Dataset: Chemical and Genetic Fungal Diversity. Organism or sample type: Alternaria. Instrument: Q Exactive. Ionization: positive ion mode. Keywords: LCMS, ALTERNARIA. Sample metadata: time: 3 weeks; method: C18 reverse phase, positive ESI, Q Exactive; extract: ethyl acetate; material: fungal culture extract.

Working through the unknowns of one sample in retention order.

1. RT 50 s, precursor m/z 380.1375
Trace, <10% at m/z 123.044 [C7H7O2+]; 121.101; 198.112; 109.101; 95.085; 155.070; 324.120; 81.070; 139.039; 121.028; 107.049; 79.054; 107.085; 151.073; 197.081; 343.226; 189.164.
Minor, 10-30% at m/z 323.117 [C22H15N2O+]; 95.049 [C6H7O+].
Major, 30-70% at m/z 91.054 [C7H7+].
Dominant, >70% at m/z 380.139 [C24H18N3O2+ precursor]; 132.081 [C9H10N+].
Annotation: Tentatively Benzomalvin B, CN1C(=O)c2ccccc2-n2c(nc3ccccc3c2=O)C1=Cc1ccccc1 (C24H17N3O2, [M+H]+). Class: Pyrimidodiazepines. (p = 0.68).
Candidates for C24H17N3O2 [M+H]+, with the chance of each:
  Benzomalvin B, CN1C(=O)c2ccccc2-n2c(nc3ccccc3c2=O)C1=Cc1ccccc1 (0.68)
  other (0.32)

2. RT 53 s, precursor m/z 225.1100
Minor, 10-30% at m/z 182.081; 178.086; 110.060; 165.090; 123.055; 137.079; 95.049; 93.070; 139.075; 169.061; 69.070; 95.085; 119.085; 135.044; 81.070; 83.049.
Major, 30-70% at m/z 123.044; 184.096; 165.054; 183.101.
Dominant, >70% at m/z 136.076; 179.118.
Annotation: Neutral losses: C2H2O to 183.101. Low-mass fragments fit 169.061 C7H9N2O3+, 123.044 C7H7O2+, 119.085 C9H11+, 95.085 C7H11+, 83.049 C5H7O+, 81.070 C6H9+, 69.070 C5H9+.

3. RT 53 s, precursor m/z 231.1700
Trace, <10% at m/z 132.102 [C6H14NO2+]; 151.073; 185.165 [C10H21N2O+]; 99.044 [C5H7O2+]; 55.054 [C4H7+]; 121.028; 101.060; 117.054; 139.039; 97.028; 71.049; 118.086; 57.034; 87.100; 95.049; 181.083; 73.084; 83.049.
Minor, 10-30% at m/z 179.070; 231.170 [C11H23N2O3+ precursor].
Dominant, >70% at m/z 72.081 [C4H10N+]; 86.096 [C5H12N+].
Annotation: Likely formula C11H22N2O3 ([M+H]+, ion C11H23N2O3+). (p = 0.97).
Candidates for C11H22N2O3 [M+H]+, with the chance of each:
  Valylleucine, CC(C)CC(NC(=O)C(N)C(C)C)C(=O)O (0.14)
  ValylIsoleucine, CCC(C)C(NC(=O)C(N)C(C)C)C(=O)O (0.06)
  other (0.80)

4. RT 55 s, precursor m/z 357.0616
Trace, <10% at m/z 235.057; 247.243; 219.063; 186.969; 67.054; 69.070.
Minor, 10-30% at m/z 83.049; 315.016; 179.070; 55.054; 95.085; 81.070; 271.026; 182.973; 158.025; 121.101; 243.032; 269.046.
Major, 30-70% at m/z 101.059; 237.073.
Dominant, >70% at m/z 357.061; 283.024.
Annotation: Neutral losses: C3H6 to 315.016. Low-mass fragments fit 121.101 C9H13+, 101.059 C5H9O2+, 95.085 C7H11+, 83.049 C5H7O+, 81.070 C6H9+, 69.070 C5H9+, 67.054 C5H7+, 55.054 C4H7+.

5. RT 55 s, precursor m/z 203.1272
Minor, 10-30% at m/z 158.081; 167.106 [C10H15O2+]; 121.101 [C9H13+]; 79.054 [C6H7+]; 139.075 [C8H11O2+]; 123.080 [C8H11O+]; 97.065 [C6H9O+]; 125.096 [C8H13O+]; 81.070 [C6H9+]; 157.086 [C8H13O3+]; 185.080; 85.065 [C5H9O+]; 93.070 [C7H9+]; 141.091 [C8H13O2+]; 139.982; 95.085 [C7H11+].
Major, 30-70% at m/z 149.096 [C10H13O+]; 144.081; 125.060 [C7H9O2+]; 143.070 [C7H11O3+]; 167.070.
Dominant, >70% at m/z 107.085 [C8H11+].
Annotation: Likely formula C10H18O4 ([M+H]+, ion C10H19O4+). (p = 0.86)

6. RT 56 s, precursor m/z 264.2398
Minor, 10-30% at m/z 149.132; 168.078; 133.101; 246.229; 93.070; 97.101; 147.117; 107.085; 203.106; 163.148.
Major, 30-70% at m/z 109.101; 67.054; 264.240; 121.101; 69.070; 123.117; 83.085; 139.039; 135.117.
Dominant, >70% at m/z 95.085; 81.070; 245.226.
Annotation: The ion is C18H31O+. The selected precursor is its M+1 isotope peak. (p = 0.92)

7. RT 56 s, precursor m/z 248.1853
Major, 30-70% at m/z 95.085 [C7H11+]; 55.055 [C4H7+]; 81.070 [C6H9+]; 121.101 [C9H13+]; 231.066; 205.086; 107.049 [C7H7O+]; 109.101 [C8H13+]; 83.049 [C5H7O+]; 79.054 [C6H7+]; 101.060 [C5H9O2+]; 93.070 [C7H9+]; 143.016; 203.070; 177.091; 139.039; 99.044 [C5H7O2+]; 149.096 [C10H13O+].
Dominant, >70% at m/z 207.099; 221.080; 208.094; 107.085 [C8H11+].
Annotation: Ion formula probably C12H26NO4+. This scan alone may not settle the call. (p = 0.74)

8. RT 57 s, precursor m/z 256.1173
Minor, 10-30% at m/z 124.076; 151.075 [C9H11O2+]; 210.022; 179.070 [C10H11O3+]; 197.080 [C10H13O4+]; 95.049 [C6H7O+]; 57.034 [C3H5O+]; 113.059 [C6H9O2+]; 121.028 [C7H5O2+]; 60.045; 96.081; 81.070 [C6H9+]; 83.049 [C5H7O+]; 153.054 [C8H9O3+]; 133.065 [C9H9O+]; 95.085 [C7H11+]; 55.054 [C4H7+]; 100.075.
Major, 30-70% at m/z 150.018; 139.039 [C7H7O3+]; 238.070.
Dominant, >70% at m/z 256.117 [C12H18NO5+ precursor].
Annotation: The ion is C12H18NO5+. This scan alone may not settle the call. (p = 0.96)

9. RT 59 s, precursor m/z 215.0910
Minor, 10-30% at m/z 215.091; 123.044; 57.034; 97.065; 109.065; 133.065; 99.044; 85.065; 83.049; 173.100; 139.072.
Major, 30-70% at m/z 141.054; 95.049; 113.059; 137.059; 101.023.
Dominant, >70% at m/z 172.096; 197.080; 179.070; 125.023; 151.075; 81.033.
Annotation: Neutral losses: H2O to 197.080, 2 H2O to 179.070, CH2O2 + H2O to 151.075, C5H8O4 to 83.049. Low-mass fragments fit 141.054 C7H9O3+, 125.023 C6H5O3+, 123.044 C7H7O2+, 113.059 C6H9O2+, 109.065 C7H9O+, 101.023 C4H5O3+, 99.044 C5H7O2+, 97.065 C6H9O+, 95.049 C6H7O+, 85.065 C5H9O+, 83.049 C5H7O+, 81.033 C5H5O+, 57.034 C3H5O+.

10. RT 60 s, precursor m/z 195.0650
Trace, <10% at m/z 123.044 [C7H7O2+]; 111.080 [C7H11O+]; 97.028 [C5H5O2+]; 115.039 [C5H7O3+]; 105.070 [C8H9+]; 156.102; 100.039.
Minor, 10-30% at m/z 125.023 [C6H5O3+]; 151.075 [C9H11O2+]; 181.085; 81.070 [C6H9+]; 142.050; 139.039 [C7H7O3+]; 125.059 [C7H9O2+]; 180.101; 95.049 [C6H7O+]; 139.075 [C8H11O2+]; 133.064 [C9H9O+].
Major, 30-70% at m/z 153.091; 109.065 [C7H9O+]; 179.070.
Dominant, >70% at m/z 137.059 [C8H9O2+].
Annotation: Likely formula C10H10O4 ([M+H]+, ion C10H11O4+). (p = 0.79)

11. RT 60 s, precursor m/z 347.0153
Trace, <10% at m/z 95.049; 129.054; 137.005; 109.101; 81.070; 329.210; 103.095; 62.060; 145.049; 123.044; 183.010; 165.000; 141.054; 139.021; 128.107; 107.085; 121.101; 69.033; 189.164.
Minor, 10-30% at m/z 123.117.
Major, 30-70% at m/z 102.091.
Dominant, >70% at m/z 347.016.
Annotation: Low-mass fragments fit 145.049 C6H9O4+, 129.054 C6H9O3+, 123.117 C9H15+, 109.101 C8H13+, 102.091 C5H12NO+, 95.049 C6H7O+, 81.070 C6H9+, 62.060 C2H8NO+.

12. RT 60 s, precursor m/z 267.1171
Trace, <10% at m/z 249.074; 166.086; 175.070; 136.061 [C5H6N5+]; 267.118 [C8H16N6NaO3+ precursor]; 173.054; 139.038; 206.083; 225.110; 120.080; 95.085; 69.070; 109.101; 179.070; 57.034; 81.070; 115.075.
Minor, 10-30% at m/z 237.107 [C7H14N6NaO2+]; 74.060 [C3H8NO+].
Dominant, >70% at m/z 205.080 [C6H10N6NaO+].
Annotation: Likely formula C8H16N6O3 ([M+Na]+, ion C8H16N6NaO3+). (p = 0.75).
Candidates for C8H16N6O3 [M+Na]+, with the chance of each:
  COCN(COC)c1nc(N)nc(NCO)n1 (0.47)
  COCNc1nc(NCO)nc(NCOC)n1 (0.10)
  COCNc1nc(N)nc(N(CO)COC)n1 (0.05)
  other (0.38)

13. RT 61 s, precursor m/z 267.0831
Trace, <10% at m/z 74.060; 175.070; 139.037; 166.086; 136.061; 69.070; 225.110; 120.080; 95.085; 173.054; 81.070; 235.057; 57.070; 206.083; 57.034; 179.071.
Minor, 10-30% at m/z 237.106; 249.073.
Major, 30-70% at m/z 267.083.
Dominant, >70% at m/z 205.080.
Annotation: Likely formula C11H16O6 ([M+Na]+, ion C11H16NaO6+). Much of the strong signal is not assigned to this ion.

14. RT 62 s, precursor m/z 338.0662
Trace, <10% at m/z 320.056 [C12H16Cl2N3O3+]; 255.008 [C11H9Cl2N2O+]; 176.070 [C10H10NO2+]; 219.031 [C11H8ClN2O+]; 206.036 [C11H9ClNO+]; 146.060 [C9H8NO+]; 274.022; 175.086 [C10H11N2O+]; 163.086 [C9H11N2O+]; 286.022; 130.065 [C9H8N+]; 240.966; 118.065 [C8H8N+]; 184.169; 162.079; 258.007; 185.070; 178.062.
Minor, 10-30% at m/z 303.029 [C12H13Cl2N2O3+]; 158.060 [C10H8NO+].
Major, 30-70% at m/z 285.019 [C12H11Cl2N2O2+].
Dominant, >70% at m/z 273.019 [C11H11Cl2N2O2+].
Annotation: Likely formula C12H14Cl2N2O4 ([M+NH4]+, ion C12H18Cl2N3O4+). (p = 0.86).
Candidates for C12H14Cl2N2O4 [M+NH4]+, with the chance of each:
  NC(=O)c1ccc(C(O)C(CO)NC(=O)C(Cl)Cl)cc1 (0.18)
  O=CNc1ccc(C(O)C(CO)NC(=O)C(Cl)Cl)cc1 (in silico) (0.12)
  other (0.70)

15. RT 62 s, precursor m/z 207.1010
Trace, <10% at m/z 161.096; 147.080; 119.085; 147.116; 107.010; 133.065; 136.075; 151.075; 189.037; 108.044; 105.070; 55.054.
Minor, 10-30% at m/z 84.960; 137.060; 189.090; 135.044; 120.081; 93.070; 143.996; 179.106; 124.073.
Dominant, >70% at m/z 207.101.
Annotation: Neutral losses: H2O to 189.090, CO to 179.106, CH2O2 to 161.096, C2H4O2 to 147.080. Low-mass fragments fit 147.116 C11H15+, 137.060 C8H9O2+, 136.075 C8H10NO+, 119.085 C9H11+, 105.070 C8H9+, 93.070 C7H9+, 55.054 C4H7+.

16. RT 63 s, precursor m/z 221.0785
Trace, <10% at m/z 107.085 [C8H11+]; 198.008; 203.069; 74.931; 193.085; 149.096; 119.049 [C8H7O+]; 167.106; 147.080 [C10H11O+]; 81.070 [C6H9+]; 143.070 [C7H11O3+]; 58.065; 95.085 [C7H11+]; 163.075 [C10H11O2+]; 179.069 [C10H11O3+]; 178.122; 91.054 [C7H7+]; 135.080 [C9H11O+]; 175.111; 173.997.
Minor, 10-30% at m/z 175.075.
Dominant, >70% at m/z 221.079 [C10H14NaO4+ precursor].
Annotation: Ion formula probably C10H14NaO4+. This ion alone may not settle the call. (p = 0.58)

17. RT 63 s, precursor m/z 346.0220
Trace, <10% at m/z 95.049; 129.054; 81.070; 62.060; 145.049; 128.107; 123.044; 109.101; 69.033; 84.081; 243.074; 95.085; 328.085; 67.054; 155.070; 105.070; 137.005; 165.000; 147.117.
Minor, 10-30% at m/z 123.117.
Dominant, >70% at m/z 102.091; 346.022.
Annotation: Low-mass fragments fit 129.054 C6H9O3+, 123.117 C9H15+, 102.091 C5H12NO+, 95.049 C6H7O+, 81.070 C6H9+, 62.060 C2H8NO+.

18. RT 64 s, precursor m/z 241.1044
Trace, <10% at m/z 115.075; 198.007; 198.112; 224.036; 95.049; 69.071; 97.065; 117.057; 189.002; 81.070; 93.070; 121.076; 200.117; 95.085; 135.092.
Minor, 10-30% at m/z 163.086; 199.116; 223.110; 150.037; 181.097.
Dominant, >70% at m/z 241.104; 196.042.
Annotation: The ion is C10H18NaO5+. This scan alone may not settle the call. Much of the strong signal is not assigned to this ion.

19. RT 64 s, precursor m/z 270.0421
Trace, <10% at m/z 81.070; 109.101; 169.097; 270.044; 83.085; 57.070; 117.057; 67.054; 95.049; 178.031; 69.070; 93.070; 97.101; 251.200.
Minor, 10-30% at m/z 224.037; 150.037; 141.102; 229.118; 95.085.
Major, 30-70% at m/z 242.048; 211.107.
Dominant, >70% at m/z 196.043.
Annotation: Neutral losses: CO to 242.048, CH2O2 to 224.037, C2H2O3 to 196.043. Low-mass fragments fit 95.085 C7H11+, 95.049 C6H7O+, 93.070 C7H9+, 81.070 C6H9+, 69.070 C5H9+, 67.054 C5H7+, 57.070 C4H9+.

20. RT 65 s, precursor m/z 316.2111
Trace, <10% at m/z 102.091 [C5H12NO+]; 123.117 [C9H15+]; 85.065 [C5H9O+]; 252.068; 116.107 [C6H14NO+]; 217.126; 115.039 [C5H7O3+]; 84.081 [C5H10N+]; 144.065; 99.044; 298.074; 81.070; 57.070; 206.063.
Minor, 10-30% at m/z 176.091 [C7H14NO4+]; 159.065 [C7H11O4+]; 242.048; 196.042.
Dominant, >70% at m/z 316.211 [C16H30NO5+ precursor]; 216.123 [C10H18NO4+].
Annotation: Tentatively COC(=O)CCC(=O)OCCN1C(C)(C)CC(O)CC1(C)C (C16H29NO5, [M+H]+). (p = 0.63).
Candidates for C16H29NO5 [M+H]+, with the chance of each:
  COC(=O)CCC(=O)OCCN1C(C)(C)CC(O)CC1(C)C (0.63)
  C=C(CC(=O)OC)OOCCN1C(C)(C)CC(O)CC1(C)C (0.06)
  COC(=O)CCC(=O)OCCN1C(C)(C)CCC(O)C1(C)C (0.03)
  other (0.28)

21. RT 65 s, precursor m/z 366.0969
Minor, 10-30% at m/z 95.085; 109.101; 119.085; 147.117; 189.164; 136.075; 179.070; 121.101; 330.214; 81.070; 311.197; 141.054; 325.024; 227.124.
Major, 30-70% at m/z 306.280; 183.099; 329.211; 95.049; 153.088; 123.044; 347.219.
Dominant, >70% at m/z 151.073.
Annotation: Low-mass fragments fit 147.117 C11H15+, 141.054 C7H9O3+, 136.075 C8H10NO+, 123.044 C7H7O2+, 121.101 C9H13+, 119.085 C9H11+, 109.101 C8H13+, 95.085 C7H11+, 95.049 C6H7O+, 81.070 C6H9+.

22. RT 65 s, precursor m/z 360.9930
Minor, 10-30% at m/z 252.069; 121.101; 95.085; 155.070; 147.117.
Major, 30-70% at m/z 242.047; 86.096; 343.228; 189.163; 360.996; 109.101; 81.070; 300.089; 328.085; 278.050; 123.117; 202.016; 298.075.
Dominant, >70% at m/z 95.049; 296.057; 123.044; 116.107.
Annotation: Low-mass fragments fit 155.070 C8H11O3+, 123.117 C9H15+, 123.044 C7H7O2+, 121.101 C9H13+, 116.107 C6H14NO+, 109.101 C8H13+, 95.085 C7H11+, 95.049 C6H7O+, 86.096 C5H12N+, 81.070 C6H9+.
